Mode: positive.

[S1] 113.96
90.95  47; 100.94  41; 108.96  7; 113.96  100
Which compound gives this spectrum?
Probably not a sample metabolite as such: iron adduct ion, FeC2H4NO+. This scan alone may not settle the call. Confidence 0.83. It comes off at 2.6 min.

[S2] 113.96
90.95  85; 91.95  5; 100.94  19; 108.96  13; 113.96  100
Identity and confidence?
Probably not a sample metabolite as such: iron adduct ion, FeC2H4NO+. This scan alone may not settle the call. Confidence 0.81. It comes off at 4.1 min.

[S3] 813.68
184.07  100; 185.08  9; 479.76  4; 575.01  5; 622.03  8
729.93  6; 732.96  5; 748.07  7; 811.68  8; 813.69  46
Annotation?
Tentative composition C47H94N2O6P+. This scan alone may not settle the call. It comes off at 5.2 min.

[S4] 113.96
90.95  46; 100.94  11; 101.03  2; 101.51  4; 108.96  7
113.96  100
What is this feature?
Probably not a sample metabolite as such: iron adduct ion, FeC2H4NO+. This scan alone may not settle the call. Confidence 0.65. It comes off at 4.0 min.

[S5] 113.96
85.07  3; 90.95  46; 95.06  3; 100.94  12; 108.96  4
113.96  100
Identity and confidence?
Probably not a sample metabolite as such: iron adduct ion, FeC2H4NO+. This scan alone may not settle the call. Confidence 0.73. It comes off at 2.8 min.

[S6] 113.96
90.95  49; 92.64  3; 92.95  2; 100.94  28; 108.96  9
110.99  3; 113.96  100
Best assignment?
Probably not a sample metabolite as such: iron adduct ion, FeC2H4NO+. This scan alone may not settle the call. Confidence 0.83. It comes off at 3.1 min.

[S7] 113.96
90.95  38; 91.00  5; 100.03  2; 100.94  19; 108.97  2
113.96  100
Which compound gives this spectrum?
Probably not a sample metabolite as such: iron adduct ion, FeC2H4NO+. This scan alone may not settle the call. Confidence 0.55. It comes off at 4.0 min.

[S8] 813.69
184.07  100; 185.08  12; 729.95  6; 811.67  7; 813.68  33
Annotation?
Likely formula C47H93N2O6P ([M+H]+, ion C47H94N2O6P+). This scan alone may not settle the call. Confidence 0.76. It comes off at 5.6 min.

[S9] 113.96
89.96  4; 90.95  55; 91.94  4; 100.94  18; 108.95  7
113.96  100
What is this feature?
Probably not a sample metabolite as such: iron adduct ion, FeC2H4NO+. This scan alone may not settle the call. Confidence 0.70. It comes off at 2.8 min.

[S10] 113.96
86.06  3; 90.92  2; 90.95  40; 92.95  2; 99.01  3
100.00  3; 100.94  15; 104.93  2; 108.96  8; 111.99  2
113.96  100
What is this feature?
Probably not a sample metabolite as such: iron adduct ion, FeC2H4NO+. This scan alone may not settle the call. Confidence 0.85. It comes off at 4.2 min.

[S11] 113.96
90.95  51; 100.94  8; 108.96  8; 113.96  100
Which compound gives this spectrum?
Probably not a sample metabolite as such: iron adduct ion, FeC2H4NO+. This scan alone may not settle the call. Confidence 0.85. It comes off at 5.4 min.

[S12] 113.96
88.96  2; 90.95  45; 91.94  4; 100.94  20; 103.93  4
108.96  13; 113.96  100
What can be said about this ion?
Probably not a sample metabolite as such: iron adduct ion, FeC2H4NO+. This scan alone may not settle the call. Confidence 0.84. It comes off at 3.1 min.

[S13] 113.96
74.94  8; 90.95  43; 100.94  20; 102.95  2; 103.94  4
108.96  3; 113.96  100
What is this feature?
Probably not a sample metabolite as such: iron adduct ion, FeC2H4NO+. This scan alone may not settle the call. Confidence 0.80. It comes off at 2.9 min.

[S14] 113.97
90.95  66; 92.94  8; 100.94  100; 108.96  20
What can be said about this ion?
Reads as inorganic or metal-containing ion. This scan alone may not settle the call. Confidence 0.72. It comes off at 1.8 min.

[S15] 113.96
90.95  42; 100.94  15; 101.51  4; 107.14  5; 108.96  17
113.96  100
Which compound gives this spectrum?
Probably not a sample metabolite as such: iron adduct ion, FeC2H4NO+. This scan alone may not settle the call. Confidence 0.83. It comes off at 1.6 min.

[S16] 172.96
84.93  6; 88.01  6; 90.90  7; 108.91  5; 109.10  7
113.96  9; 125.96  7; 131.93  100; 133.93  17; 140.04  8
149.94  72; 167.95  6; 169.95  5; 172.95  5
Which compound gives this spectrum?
Reads as inorganic or metal-containing ion. This scan alone may not settle the call. Confidence 0.74. It comes off at 4.5 min.

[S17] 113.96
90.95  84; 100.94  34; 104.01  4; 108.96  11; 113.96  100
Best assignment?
Probably not a sample metabolite as such: iron adduct ion, FeC2H4NO+. This scan alone may not settle the call. Confidence 0.83. It comes off at 3.3 min.

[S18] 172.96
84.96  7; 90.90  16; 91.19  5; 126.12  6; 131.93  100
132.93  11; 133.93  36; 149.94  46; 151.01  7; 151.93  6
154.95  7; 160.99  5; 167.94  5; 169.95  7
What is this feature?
Reads as inorganic or metal-containing ion. This scan alone may not settle the call. Confidence 0.63. It comes off at 4.3 min.

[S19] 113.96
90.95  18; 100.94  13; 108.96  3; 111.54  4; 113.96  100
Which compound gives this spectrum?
Probably not a sample metabolite as such: iron adduct ion, FeC2H4NO+. This scan alone may not settle the call. Confidence 0.90. It comes off at 3.3 min.

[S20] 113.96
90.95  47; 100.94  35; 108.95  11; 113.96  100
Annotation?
Probably not a sample metabolite as such: iron adduct ion, FeC2H4NO+. This scan alone may not settle the call. Confidence 0.87. It comes off at 0.7 min.

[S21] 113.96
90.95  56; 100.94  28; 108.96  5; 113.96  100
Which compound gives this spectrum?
Reads as inorganic or metal-containing ion. This scan alone may not settle the call. Confidence 0.54. It comes off at 3.2 min.

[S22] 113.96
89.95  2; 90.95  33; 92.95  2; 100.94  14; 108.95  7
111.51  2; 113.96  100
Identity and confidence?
Reads as inorganic or metal-containing ion. This scan alone may not settle the call. Confidence 0.66. It comes off at 4.9 min.

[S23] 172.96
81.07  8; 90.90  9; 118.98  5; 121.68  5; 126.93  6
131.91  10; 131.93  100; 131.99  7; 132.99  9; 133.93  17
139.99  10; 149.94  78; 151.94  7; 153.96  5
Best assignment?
Reads as inorganic or metal-containing ion. This scan alone may not settle the call. Confidence 0.75. It comes off at 4.5 min.

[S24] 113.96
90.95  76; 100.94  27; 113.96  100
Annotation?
Probably not a sample metabolite as such: iron adduct ion, FeC2H4NO+. This scan alone may not settle the call. Confidence 0.90. It comes off at 1.5 min.

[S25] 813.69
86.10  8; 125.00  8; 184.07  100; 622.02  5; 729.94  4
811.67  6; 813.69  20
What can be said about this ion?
Tentative composition C47H94N2O6P+. This scan alone may not settle the call. Confidence 0.61. It comes off at 5.3 min.

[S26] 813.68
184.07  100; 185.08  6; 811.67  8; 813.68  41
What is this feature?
Probably SM 42:2;O2, C47H93N2O6P, as [M+H]+. This scan alone may not settle the call. Confidence 0.84. It comes off at 5.5 min.

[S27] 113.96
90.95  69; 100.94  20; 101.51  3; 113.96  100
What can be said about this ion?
Probably not a sample metabolite as such: iron adduct ion, FeC2H4NO+. This scan alone may not settle the call. Confidence 0.85. It comes off at 3.4 min.

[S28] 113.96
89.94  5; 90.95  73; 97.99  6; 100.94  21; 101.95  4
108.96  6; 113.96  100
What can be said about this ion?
Probably not a sample metabolite as such: iron adduct ion, FeC2H4NO+. This scan alone may not settle the call. Confidence 0.64. It comes off at 2.5 min.

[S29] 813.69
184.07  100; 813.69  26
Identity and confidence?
Probably SM 42:2;O2, C47H93N2O6P, as [M+H]+. This scan alone may not settle the call. Confidence 0.88. It comes off at 5.7 min.

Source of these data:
Sample: blank or medium control
